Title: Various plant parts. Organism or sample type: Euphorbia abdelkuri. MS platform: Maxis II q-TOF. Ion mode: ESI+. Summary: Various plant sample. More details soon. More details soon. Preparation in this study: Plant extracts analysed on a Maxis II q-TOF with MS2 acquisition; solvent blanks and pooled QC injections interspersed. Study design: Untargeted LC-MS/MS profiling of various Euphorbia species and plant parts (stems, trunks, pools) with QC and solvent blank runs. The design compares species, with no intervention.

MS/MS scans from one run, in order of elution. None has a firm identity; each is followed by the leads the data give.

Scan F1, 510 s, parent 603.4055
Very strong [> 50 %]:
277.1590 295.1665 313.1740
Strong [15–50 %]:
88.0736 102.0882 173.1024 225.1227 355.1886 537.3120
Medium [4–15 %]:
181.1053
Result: Tentative composition C34H55N2O7+. This ion alone may not settle the call. Confidence 0.87.
Peak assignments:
277.1590: C20H21O+
225.1227: C11H17N2O3+
181.1053: C7H17O5+
88.0736: C4H10NO+

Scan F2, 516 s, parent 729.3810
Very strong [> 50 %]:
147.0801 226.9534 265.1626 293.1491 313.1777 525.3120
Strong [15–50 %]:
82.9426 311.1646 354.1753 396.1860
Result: No annotation.

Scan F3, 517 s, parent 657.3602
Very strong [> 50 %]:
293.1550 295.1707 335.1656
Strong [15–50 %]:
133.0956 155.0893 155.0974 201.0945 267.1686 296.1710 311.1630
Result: Fragments with one fitting formula: 133.0956 C5H13N2O2+.

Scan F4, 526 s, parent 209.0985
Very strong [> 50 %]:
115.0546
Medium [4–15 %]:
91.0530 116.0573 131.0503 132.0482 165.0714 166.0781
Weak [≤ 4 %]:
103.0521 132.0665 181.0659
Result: Tentative composition C15H13O+. Confidence 0.84.
Peak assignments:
165.0714: C13H9+
131.0503: C9H7O+
115.0546: C9H7+
91.0530: C7H7+

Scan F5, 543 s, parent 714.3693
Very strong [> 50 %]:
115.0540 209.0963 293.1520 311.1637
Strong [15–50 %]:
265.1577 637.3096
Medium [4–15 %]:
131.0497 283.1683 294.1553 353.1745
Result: Ion C42H52NO9+, likely [M+NH4]+ of C42H48O9; structure open. Confidence 0.81.
Peak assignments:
637.3096: C40H45O7+
353.1745: C22H25O4+
311.1637: C20H23O3+
293.1520: C20H21O2+
283.1683: C19H23O2+
265.1577: C19H21O+
209.0963: C15H13O+
131.0497: C9H7O+
115.0540: C9H7+

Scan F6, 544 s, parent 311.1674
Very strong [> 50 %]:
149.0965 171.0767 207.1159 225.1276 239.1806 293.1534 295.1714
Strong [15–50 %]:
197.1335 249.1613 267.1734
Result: Candidate ion formulas, none certain: C20H23O3+, score 0.50. Assuming C20H23O3+: fragment formulas: 293.1534 C20H21O2+, 267.1734 C19H23O+, 249.1613 C19H21+, 239.1806 C18H23+, 225.1276 C16H17O+, 207.1159 C16H15+, 197.1335 C15H17+, 149.0965 C10H13O+.

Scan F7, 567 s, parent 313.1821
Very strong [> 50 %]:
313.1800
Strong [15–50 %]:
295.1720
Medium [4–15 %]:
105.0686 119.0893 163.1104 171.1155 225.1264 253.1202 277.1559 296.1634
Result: Tentative composition C20H25O3+. Confidence 0.60.
Peak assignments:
277.1559: C20H21O+
253.1202: C17H17O2+
225.1264: C16H17O+
171.1155: C13H15+
163.1104: C11H15O+
105.0686: C8H9+

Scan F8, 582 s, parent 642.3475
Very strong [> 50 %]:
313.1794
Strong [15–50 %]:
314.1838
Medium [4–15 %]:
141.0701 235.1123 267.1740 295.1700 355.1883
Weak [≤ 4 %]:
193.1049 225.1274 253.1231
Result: Tentative composition C32H52NO12+. Confidence 0.51.
Peak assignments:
267.1740: C19H23O+
235.1123: C17H15O+
141.0701: C11H9+

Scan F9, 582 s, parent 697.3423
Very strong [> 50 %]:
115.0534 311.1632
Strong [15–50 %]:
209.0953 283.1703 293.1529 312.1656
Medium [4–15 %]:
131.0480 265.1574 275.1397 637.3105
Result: Tentative composition C42H49O9+. Confidence 0.61.
Peak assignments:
637.3105: C40H45O7+
311.1632: C20H23O3+
293.1529: C20H21O2+
283.1703: C19H23O2+
275.1397: C20H19O+
265.1574: C19H21O+
209.0953: C15H13O+
131.0480: C9H7O+
115.0534: C9H7+

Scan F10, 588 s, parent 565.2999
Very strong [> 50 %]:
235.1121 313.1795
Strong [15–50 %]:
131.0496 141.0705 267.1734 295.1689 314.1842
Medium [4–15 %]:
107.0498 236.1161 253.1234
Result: Tentative composition C30H45O10+. Confidence 0.65.
Peak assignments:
267.1734: C19H23O+
253.1234: C17H17O2+
235.1121: C17H15O+
141.0705: C11H9+
131.0496: C9H7O+
107.0498: C7H7O+

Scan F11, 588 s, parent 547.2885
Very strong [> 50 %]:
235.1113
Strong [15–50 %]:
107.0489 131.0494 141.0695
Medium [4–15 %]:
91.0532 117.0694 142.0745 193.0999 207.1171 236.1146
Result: Candidate ion formulas, none certain: C31H39N4O5+, score 0.08.

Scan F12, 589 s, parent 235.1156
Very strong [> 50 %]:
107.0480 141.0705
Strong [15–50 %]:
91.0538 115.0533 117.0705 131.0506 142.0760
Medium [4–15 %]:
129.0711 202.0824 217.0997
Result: Candidate ion formulas, none certain: C14H19OS+, score 0.85. Assuming C14H19OS+: main product ions: 141.0705 C11H9+, 117.0705 C9H9+, 115.0533 C9H7+, 107.0480 C7H7O+, 91.0538 C7H7+.

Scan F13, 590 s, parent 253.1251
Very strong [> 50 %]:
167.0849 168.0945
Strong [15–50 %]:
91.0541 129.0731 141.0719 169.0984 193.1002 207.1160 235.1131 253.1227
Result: Candidate ion formulas, none certain: C17H17O2+, score 0.64. Top candidate: [M+H]+ of C17H16O2. Assuming C17H17O2+: assigned ions: 235.1131 C17H15O+, 207.1160 C16H15+, 193.1002 C15H13+, 167.0849 C13H11+, 91.0541 C7H7+. Neutral losses: H2O to 235.1131.

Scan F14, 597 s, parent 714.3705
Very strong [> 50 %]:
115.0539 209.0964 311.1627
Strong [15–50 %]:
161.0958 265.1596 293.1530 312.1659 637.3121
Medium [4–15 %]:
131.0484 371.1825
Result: Ion C42H52NO9+, likely [M+NH4]+ of C42H48O9; structure open. Confidence 0.84.
Peak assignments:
637.3121: C40H45O7+
311.1627: C20H23O3+
293.1530: C20H21O2+
265.1596: C19H21O+
209.0964: C15H13O+
161.0958: C11H13O+
131.0484: C9H7O+
115.0539: C9H7+

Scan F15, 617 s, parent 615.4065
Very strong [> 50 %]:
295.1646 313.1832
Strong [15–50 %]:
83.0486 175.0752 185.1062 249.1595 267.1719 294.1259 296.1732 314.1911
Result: Tentative composition C35H55N2O7+. This ion alone may not settle the call. Confidence 0.69.
Peak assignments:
314.1911: C23H24N+
294.1259: C22H16N+
249.1595: C14H21N2O2+
185.1062: C12H13N2+
175.0752: C11H11O2+
83.0486: C5H7O+

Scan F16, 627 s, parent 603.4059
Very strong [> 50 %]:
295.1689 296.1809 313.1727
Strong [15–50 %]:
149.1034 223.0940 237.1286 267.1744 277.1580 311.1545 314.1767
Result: Tentative composition C34H55N2O7+. This ion alone may not settle the call. Confidence 0.79.
Peak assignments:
311.1545: C22H19N2+
277.1580: C20H21O+
267.1744: C19H23O+
237.1286: C17H17O+

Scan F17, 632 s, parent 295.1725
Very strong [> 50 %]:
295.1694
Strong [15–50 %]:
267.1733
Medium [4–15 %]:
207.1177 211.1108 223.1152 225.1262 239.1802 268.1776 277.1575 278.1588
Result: Tentative composition C20H23O2+. Confidence 0.80.
Peak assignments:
277.1575: C20H21O+
267.1733: C19H23O+
239.1802: C18H23+
225.1262: C16H17O+
211.1108: C15H15O+
207.1177: C16H15+

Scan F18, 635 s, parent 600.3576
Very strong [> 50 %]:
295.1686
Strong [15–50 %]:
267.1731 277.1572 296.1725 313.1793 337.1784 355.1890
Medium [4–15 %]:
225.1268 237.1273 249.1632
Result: Ion C34H50NO8+, likely [M+NH4]+ of C34H46O8; structure open. Likely class: Prenol lipids. This scan alone may not settle the call. Confidence 0.92.
Peak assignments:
355.1890: C22H27O4+
337.1784: C22H25O3+
277.1572: C20H21O+
267.1731: C19H23O+
249.1632: C19H21+
237.1273: C17H17O+
225.1268: C16H17O+

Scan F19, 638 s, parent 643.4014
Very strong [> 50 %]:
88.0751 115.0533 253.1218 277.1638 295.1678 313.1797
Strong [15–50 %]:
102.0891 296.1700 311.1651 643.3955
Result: Tentative composition C36H55N2O8+. This ion alone may not settle the call. Confidence 0.66.
Peak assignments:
643.3955: precursor
311.1651: C20H23O3+
296.1700: C12H26NO7+
277.1638: C13H25O6+
253.1218: C17H17O2+
115.0533: C9H7+
88.0751: C4H10NO+

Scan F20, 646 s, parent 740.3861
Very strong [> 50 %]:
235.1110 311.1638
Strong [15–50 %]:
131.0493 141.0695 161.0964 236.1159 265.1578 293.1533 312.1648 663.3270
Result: Candidate ion formulas, none certain: C37H58NO14+, score 0.16.

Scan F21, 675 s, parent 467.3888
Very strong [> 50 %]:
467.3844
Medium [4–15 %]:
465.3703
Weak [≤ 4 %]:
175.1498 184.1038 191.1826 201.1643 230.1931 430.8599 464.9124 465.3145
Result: Composition C32H51O2+; not identified further. This scan alone may not settle the call.

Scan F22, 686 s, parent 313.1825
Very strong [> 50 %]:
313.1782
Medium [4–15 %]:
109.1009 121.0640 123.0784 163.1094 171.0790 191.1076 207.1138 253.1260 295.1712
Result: Tentative composition C20H25O3+. This scan alone may not settle the call. Confidence 0.89.
Peak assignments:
191.1076: C12H15O2+
171.0790: C12H11O+
123.0784: C8H11O+
121.0640: C8H9O+
109.1009: C8H13+

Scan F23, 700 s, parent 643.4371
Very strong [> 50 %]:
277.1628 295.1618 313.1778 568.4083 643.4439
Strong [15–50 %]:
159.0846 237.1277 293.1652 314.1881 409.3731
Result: Neutral losses: C2H5NO2 to 568.4083.

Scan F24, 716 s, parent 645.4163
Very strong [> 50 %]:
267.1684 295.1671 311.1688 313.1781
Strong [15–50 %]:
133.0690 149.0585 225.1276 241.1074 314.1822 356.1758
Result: Tentative composition C36H57N2O8+. This ion alone may not settle the call. Confidence 0.63.
Peak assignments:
311.1688: C13H27O8+
267.1684: C14H23N2O3+
241.1074: C12H17O5+
225.1276: C16H17O+
149.0585: C9H9O2+

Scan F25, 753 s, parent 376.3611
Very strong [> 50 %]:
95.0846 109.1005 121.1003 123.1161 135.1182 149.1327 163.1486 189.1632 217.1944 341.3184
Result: Ion C25H46NO+, likely [M+NH4]+ of C25H42O; structure open. Likely class: Prenol lipids. Confidence 0.87.
Peak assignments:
341.3184: C25H41+
217.1944: C16H25+
189.1632: C14H21+
163.1486: C12H19+
149.1327: C11H17+
135.1182: C10H15+
123.1161: C9H15+
121.1003: C9H13+
109.1005: C8H13+
95.0846: C7H11+

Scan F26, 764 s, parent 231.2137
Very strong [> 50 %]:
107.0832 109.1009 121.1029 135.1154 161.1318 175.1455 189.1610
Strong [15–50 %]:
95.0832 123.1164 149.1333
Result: Fragments with one fitting formula: 149.1333 C11H17+.

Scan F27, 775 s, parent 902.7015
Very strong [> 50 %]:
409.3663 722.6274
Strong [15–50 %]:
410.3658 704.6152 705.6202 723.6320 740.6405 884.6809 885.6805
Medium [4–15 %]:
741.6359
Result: Neutral losses: NH3 to 885.6805, C6H10O5 to 740.6405.

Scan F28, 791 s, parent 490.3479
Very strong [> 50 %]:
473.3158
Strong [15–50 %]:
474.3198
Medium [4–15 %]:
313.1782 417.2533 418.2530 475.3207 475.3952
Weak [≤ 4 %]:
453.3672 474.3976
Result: Candidate ion formulas, none certain: C36H44N+, score 0.54. Top candidate: [M+H]+ of C36H43N. Assuming C36H44N+: peaks explained: 473.3158 C36H41+, 418.2530 C31H32N+, 417.2533 C32H33+.

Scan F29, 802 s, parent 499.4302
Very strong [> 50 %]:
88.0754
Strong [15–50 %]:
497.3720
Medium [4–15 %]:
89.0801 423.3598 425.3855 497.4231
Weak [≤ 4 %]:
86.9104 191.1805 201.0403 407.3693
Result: Tentative composition C32H55N2O2+. This ion alone may not settle the call. Confidence 0.65.
Peak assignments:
425.3855: C29H49N2+
423.3598: C30H47O+
88.0754: C4H10NO+

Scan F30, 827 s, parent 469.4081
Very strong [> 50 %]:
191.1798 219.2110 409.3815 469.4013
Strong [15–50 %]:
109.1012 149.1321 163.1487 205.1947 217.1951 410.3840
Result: Composition C32H53O2+; not identified further. Likely class: Prenol lipids. This scan alone may not settle the call. Confidence 0.91.
Peak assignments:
469.4013: precursor
409.3815: C30H49+
219.2110: C16H27+
217.1951: C16H25+
205.1947: C15H25+
191.1798: C14H23+
163.1487: C12H19+
149.1321: C11H17+
109.1012: C8H13+

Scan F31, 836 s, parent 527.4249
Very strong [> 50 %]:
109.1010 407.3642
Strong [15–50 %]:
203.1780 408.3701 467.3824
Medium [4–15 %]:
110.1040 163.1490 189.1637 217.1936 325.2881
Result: Candidate ion formulas, none certain: C30H59N2O3S+, score 0.12. Fragments with one fitting formula: 163.1490 C12H19+.

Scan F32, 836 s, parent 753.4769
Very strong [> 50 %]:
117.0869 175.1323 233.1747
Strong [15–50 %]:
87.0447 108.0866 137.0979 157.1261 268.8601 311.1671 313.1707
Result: Fragments with one fitting formula: 87.0447 C4H7O2+.

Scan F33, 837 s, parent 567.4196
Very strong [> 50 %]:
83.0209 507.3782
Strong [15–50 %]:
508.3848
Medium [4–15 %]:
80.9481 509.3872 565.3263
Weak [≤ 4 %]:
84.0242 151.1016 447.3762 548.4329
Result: Tentative composition C40H55O2+. This scan alone may not settle the call. Much of the strong signal is not assigned to this ion.

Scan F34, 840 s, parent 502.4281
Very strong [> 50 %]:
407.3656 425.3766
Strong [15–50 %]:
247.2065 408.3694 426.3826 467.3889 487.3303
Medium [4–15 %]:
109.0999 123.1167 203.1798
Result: Ion C32H56NO3+, likely [M+NH4]+ of C32H52O3; structure open. This scan alone may not settle the call. Confidence 0.84.
Peak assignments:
467.3889: C32H51O2+
425.3766: C30H49O+
407.3656: C30H47+
247.2065: C17H27O+
203.1798: C15H23+
123.1167: C9H15+
109.0999: C8H13+
